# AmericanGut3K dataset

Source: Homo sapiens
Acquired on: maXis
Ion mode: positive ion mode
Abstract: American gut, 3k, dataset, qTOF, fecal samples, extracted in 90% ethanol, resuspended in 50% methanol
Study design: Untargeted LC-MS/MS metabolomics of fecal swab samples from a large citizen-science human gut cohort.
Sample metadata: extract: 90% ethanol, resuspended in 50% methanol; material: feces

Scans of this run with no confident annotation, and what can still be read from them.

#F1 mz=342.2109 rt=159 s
87.0431 100 C4H7O2+
103.0328 10
115.0377 6 C5H7O3+
125.0171 9
147.1004 8 C7H15O3+
177.1066 13
179.1354 8
189.0477 8
195.0833 7
209.1140 6
224.0954 7
239.0564 7
244.9824 9
293.1415 7
311.1334 8
325.1871 21 C14H29O8+ (loss of NH3)
327.1847 9
340.1971 17
Assignment: Ion formula probably C14H32NO8+. A better scan would help confirm this.
Possible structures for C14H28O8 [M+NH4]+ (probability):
formylmethyl hexaethylene glycol, O=CCOCCOCCOCCOCCOCCOCCO 0.15
COC(=O)CCOCCOCCOCCOCCOCCO 0.05
other 0.80

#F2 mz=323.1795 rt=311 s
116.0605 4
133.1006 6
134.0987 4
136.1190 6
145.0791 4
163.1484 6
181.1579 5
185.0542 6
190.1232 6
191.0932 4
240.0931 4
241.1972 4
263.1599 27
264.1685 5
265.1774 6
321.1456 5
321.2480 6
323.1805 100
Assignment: Low-mass fragments fit 163.1484 C12H19+, 133.1006 C10H13+.

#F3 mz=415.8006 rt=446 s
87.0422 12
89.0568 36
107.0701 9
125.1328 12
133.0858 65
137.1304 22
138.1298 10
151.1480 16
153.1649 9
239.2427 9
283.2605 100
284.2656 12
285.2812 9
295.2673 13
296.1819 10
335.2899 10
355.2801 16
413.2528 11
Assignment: Low-mass fragments fit 151.1480 C11H19+, 125.1328 C9H17+, 107.0701 C4H11O3+.
